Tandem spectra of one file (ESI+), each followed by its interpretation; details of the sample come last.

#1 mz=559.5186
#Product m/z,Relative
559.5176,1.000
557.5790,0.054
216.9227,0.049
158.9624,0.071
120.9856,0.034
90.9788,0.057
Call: Reads as inorganic or metal-containing ion. A better scan would help confirm this. tR 11.8 min.

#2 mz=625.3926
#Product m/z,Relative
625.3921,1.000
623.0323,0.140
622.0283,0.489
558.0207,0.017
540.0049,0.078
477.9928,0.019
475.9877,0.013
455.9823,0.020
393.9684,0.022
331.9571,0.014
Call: Best ion formula, uncertain: C32H58NaO10+. This ion alone may not settle the call. tR 11.7 min.

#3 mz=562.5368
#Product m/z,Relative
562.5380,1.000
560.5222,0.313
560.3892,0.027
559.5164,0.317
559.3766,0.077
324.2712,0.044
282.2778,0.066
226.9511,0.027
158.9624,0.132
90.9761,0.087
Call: Reads as inorganic or metal-containing ion. tR 12.0 min.

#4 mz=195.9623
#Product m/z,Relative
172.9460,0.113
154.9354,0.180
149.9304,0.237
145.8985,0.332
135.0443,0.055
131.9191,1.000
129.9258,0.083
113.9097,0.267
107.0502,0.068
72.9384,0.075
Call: Reads as inorganic or metal-containing ion. tR 12.3 min.

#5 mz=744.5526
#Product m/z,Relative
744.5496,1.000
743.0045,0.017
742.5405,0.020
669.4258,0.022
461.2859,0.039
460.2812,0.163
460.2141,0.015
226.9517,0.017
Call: Candidate ion formulas, none certain: C41H79NO8P+ 0.24. tR 11.7 min.

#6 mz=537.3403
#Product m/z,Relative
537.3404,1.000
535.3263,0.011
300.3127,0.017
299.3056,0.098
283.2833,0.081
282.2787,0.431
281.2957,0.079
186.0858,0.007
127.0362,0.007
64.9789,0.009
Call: Best ion formula, uncertain: C28H50NaO8+. This ion alone may not settle the call. tR 11.4 min.

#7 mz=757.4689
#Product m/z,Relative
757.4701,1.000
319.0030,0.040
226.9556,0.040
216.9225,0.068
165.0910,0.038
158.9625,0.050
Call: Composition C38H70NaO13+; not identified further. This ion alone may not settle the call. tR 11.6 min.

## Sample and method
Source: Homo sapiens
Mass spectrometer: maXis
Preparation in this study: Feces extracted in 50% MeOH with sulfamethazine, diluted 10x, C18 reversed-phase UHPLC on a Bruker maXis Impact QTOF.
This injection: treatment: with buffer; material: feces; clinical group: HIV infection with opioid and methamphetamine addiction; extract: 50% methanol; method: C18 RP-UHPLC, Bruker maXis Impact
Title: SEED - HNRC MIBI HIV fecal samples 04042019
